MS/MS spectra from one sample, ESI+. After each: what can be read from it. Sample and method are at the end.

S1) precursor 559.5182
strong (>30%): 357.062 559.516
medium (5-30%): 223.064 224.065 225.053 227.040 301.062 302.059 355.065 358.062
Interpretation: Ion formula C34H68N2NaO2+; adduct and structure open. Another ion of the same compound would help confirm this. Retention 397 s.

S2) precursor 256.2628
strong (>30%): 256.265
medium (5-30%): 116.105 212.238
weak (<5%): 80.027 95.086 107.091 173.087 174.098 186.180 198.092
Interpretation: C16H34NO+; most likely C16H33NO as [M+H]+. No structure assigned. Retention 398 s.

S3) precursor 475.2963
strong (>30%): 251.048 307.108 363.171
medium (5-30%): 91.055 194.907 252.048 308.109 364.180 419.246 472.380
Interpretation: C28H44O4P+; most likely C28H43O4P as [M+H]+. No structure assigned. Class: Organic phosphoric acids and derivatives. Retention 405 s.
Fragment ions: 91.055 C7H7+; 307.108 C16H20O4P+; 363.171 C20H28O4P+
Structure candidates for C28H43O4P [M+H]+, most likely first: bis(2,4-ditert-butylphenyl) hydrogen phosphate, CC(C)(C)c1ccc(OP(=O)(O)Oc2ccc(C(C)(C)C)cc2C(C)(C)C)c(C(C)(C)C)c1 (0.30); bis(2,6-ditert-butylphenyl) hydrogen phosphate, CC(C)(C)c1cccc(C(C)(C)C)c1OP(=O)(O)Oc1c(C(C)(C)C)cccc1C(C)(C)C (0.07); CC(C)(C)CC(C)(C)c1ccc(OP(=O)(O)Oc2ccc(C(C)(C)CC(C)(C)C)cc2)cc1 (0.04); bis(3,5-ditert-butylphenyl) hydrogen phosphate, CC(C)(C)c1cc(OP(=O)(O)Oc2cc(C(C)(C)C)cc(C(C)(C)C)c2)cc(C(C)(C)C)c1 (0.03); something else (0.56)

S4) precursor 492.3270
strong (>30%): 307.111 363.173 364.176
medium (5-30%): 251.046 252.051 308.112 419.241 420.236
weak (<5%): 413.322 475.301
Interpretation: [M+NH4]+ of C28H43O4P; best candidate, uncertain: bis(2,4-ditert-butylphenyl) hydrogen phosphate, CC(C)(C)c1ccc(OP(=O)(O)Oc2ccc(C(C)(C)C)cc2C(C)(C)C)c(C(C)(C)C)c1. Class: Organic phosphoric acids and derivatives. Retention 405 s.
Fragment ions: 251.046 C12H12O4P+; 307.111 C16H20O4P+; 363.173 C20H28O4P+
Structure candidates for C28H43O4P [M+NH4]+, most likely first: bis(2,4-ditert-butylphenyl) hydrogen phosphate, CC(C)(C)c1ccc(OP(=O)(O)Oc2ccc(C(C)(C)C)cc2C(C)(C)C)c(C(C)(C)C)c1 (0.63); bis(2,6-ditert-butylphenyl) hydrogen phosphate, CC(C)(C)c1cccc(C(C)(C)C)c1OP(=O)(O)Oc1c(C(C)(C)C)cccc1C(C)(C)C (0.04); bis(3,5-ditert-butylphenyl) hydrogen phosphate, CC(C)(C)c1cc(OP(=O)(O)Oc2cc(C(C)(C)C)cc(C(C)(C)C)c2)cc(C(C)(C)C)c1 (0.03); something else (0.30)

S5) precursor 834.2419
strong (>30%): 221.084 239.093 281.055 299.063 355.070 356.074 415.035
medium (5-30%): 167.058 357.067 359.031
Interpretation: Likely siloxane background ion. Retention 406 s.

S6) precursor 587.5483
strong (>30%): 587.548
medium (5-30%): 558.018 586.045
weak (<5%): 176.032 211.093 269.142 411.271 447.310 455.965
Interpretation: Ion formula C36H72N2NaO2+; adduct and structure open. Another ion of the same compound would help confirm this. Retention 406 s.

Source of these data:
Species: Staphylococcus aureus
MS platform: impact
Study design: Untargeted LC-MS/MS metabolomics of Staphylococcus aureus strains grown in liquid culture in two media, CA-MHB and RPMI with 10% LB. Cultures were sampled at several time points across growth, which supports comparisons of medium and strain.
Sample metadata: medium: CA-MHB; method: positive polarity, MS2; strain: TCH1516; time: 1.0 h
Dataset: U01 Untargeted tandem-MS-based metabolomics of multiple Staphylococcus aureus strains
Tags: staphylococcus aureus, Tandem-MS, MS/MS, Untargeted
